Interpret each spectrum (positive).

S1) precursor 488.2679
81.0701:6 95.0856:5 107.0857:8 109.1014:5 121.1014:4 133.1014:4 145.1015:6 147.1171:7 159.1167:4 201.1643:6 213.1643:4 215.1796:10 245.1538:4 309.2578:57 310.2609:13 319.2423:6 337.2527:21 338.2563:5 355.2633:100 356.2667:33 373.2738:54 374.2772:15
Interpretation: Likely formula C24H38O7S ([M+NH4]+, ion C24H42NO7S+). RT = 4.0 min

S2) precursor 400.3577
71.0495:1[C4H7O+] 80.0497:3[C5H6N+] 81.0701:1[C6H9+] 93.0701:1[C7H9+] 95.0492:1[C6H7O+] 95.0857:2[C7H11+] 99.0442:3 109.1015:2[C8H13+] 111.0807:1[C7H11O+] 119.0859:1[C9H11+] 121.1015:1[C9H13+] 123.0807:1[C8H11O+] 125.0966:1[C8H13O+] 133.1016:2[C10H13+] 139.0759:1 149.0963:1[C10H13O+] 161.1328:1[C12H17+] 162.1123:1 302.2844:22[C21H36N+ loss of C6H10O] 303.2880:5 365.2319:1 400.3577:100[C27H46NO+ (precursor)]
Interpretation: Ion formula probably C27H46NO+. (p = 0.57). RT = 4.0 min.
Possible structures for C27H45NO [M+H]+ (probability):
Spirosolane, CC1CCC2(NC1)OC1CC3C4CCC5CCCCC5(C)C4CCC3(C)C1C2C 6%
CC(C)CCCC(C)C1CCC2C3C(C)CC4NC(=O)C=CC4(C)C3CCC12C 5%
not listed 89%

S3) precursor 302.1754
81.0700:5[C6H9+] 86.0965:13[C5H12N+] 95.0856:5[C7H11+] 97.1012:5[C7H13+] 101.0599:5[C5H9O2+] 109.1013:3 111.0806:3 112.0759:7[C6H10NO+] 123.0443:9[C7H7O2+] 124.0760:23[C7H10NO+] 129.0550:4[C6H9O3+] 133.1016:3 135.1171:3 138.0917:3 139.0757:3 179.1309:3 180.1022:100[C10H14NO2+] 181.1055:5 207.1384:8[C13H19O2+ loss of C5H5NO] 225.1486:17[C13H21O3+ loss of C5H3N] 243.1492:8 302.1753:35[C18H24NO3+ (precursor)]
Interpretation: Likely formula C18H23NO3 ([M+H]+, ion C18H24NO3+). (p = 0.85). RT = 4.0 min.
Possible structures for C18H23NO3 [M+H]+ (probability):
Cc1cc(C(=O)NC(C)COc2c(C)cccc2C)c(C)o1 21%
not listed 79%

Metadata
Species: Homo sapiens
Acquired on: Q Exactive
Study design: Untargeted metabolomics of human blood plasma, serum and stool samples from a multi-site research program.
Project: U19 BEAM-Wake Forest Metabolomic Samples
Keywords: Serum, Plasma, Fecal
